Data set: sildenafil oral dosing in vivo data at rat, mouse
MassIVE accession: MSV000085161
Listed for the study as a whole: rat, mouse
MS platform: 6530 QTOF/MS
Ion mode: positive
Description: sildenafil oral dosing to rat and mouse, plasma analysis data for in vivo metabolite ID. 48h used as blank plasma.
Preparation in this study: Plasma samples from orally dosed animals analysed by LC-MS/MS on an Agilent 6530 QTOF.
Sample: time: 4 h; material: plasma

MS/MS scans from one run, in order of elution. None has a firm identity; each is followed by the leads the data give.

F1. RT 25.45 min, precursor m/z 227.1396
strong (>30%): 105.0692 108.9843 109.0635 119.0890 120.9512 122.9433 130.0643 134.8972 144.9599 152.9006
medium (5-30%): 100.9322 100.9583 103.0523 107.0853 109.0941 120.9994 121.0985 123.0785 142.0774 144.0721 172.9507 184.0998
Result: Best ion formula, uncertain: C11H19N2O3+. The call may need more than this one scan. Much of the strong signal is not assigned to this ion.

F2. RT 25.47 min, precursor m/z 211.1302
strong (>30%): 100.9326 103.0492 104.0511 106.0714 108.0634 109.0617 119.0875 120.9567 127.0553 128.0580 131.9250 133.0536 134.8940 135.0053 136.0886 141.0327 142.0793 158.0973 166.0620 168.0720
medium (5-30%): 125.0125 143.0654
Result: Possibly a dimer of the ion at 106.0714.

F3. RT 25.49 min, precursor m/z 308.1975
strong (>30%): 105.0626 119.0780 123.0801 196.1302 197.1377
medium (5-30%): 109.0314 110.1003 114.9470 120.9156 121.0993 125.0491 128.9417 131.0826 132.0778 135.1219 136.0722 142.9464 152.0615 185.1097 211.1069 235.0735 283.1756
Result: Unknown.

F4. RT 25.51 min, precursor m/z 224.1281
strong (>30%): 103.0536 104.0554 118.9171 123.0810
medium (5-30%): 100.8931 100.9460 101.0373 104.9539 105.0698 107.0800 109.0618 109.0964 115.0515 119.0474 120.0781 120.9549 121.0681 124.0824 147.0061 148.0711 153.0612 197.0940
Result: Ion formula C12H18NO3+; adduct and structure open. Much of the strong signal is not assigned to this ion.

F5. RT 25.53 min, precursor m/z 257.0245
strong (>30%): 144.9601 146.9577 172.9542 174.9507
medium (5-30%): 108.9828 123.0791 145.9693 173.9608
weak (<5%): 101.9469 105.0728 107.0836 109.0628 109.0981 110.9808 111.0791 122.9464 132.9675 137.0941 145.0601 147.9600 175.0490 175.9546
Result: Likely inorganic or metal-containing ion.

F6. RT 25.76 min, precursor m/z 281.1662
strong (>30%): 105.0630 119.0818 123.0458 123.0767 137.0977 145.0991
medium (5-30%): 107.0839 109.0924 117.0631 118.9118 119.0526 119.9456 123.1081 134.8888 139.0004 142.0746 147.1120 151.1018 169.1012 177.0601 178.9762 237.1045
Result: Fragments with one fitting formula: 169.1012 C13H13+.

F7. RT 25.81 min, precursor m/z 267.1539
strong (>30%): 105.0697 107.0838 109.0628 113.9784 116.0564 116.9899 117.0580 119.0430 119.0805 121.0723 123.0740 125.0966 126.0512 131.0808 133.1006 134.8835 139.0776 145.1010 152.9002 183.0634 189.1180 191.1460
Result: Fragments with one fitting formula: 145.1010 C11H13+, 131.0808 C5H11N2O2+, 119.0805 C4H11N2O2+, 105.0697 C8H9+.

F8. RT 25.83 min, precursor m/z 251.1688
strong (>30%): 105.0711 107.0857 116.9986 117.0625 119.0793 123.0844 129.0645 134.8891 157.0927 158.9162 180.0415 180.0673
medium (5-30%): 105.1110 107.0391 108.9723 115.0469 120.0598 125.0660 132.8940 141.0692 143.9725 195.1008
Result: Neutral losses: C6H10O4 to 105.1110.

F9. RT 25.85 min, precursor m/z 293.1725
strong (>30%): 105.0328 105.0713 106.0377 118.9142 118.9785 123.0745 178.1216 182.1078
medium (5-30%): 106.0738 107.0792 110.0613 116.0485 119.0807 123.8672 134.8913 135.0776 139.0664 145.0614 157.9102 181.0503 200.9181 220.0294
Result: Fragments with one fitting formula: 119.0807 C4H11N2O2+.

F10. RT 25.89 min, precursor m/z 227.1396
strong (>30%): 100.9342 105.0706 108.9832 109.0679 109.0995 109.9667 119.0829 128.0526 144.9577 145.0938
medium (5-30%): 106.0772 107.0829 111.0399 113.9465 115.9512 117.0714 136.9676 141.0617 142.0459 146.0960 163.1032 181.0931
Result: Fragments with one fitting formula: 105.0706 C8H9+.

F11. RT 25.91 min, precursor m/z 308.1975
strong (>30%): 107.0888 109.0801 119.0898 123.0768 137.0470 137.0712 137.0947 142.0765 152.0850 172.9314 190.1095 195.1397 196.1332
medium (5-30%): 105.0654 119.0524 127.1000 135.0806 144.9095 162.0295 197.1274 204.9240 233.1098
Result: Fragments with one fitting formula: 105.0654 C3H9N2O2+.

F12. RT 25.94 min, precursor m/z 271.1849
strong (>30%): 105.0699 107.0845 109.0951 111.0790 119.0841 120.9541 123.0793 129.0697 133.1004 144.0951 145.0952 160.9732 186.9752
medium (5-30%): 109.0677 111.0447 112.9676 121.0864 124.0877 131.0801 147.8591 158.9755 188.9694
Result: Fragments with one fitting formula: 121.0864 C5H13O3+.

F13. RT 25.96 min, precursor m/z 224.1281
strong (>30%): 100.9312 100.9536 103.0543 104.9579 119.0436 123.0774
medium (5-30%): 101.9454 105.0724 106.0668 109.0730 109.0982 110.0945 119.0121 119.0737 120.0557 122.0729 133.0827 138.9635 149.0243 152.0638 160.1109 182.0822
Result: Best ion formula, uncertain: C12H18NO3+. Much of the strong signal is not assigned to this ion.

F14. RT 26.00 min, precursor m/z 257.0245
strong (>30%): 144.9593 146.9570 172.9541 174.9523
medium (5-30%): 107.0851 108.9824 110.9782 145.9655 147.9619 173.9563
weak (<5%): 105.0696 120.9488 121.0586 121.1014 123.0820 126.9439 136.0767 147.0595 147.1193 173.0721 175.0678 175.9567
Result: Likely inorganic or metal-containing ion.

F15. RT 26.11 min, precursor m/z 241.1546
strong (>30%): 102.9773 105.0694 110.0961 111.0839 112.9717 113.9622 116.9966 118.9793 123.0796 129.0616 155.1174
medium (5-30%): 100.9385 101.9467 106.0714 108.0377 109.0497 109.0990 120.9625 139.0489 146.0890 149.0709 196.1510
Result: Best ion formula, uncertain: C12H21N2O3+. Much of the strong signal is not assigned to this ion.
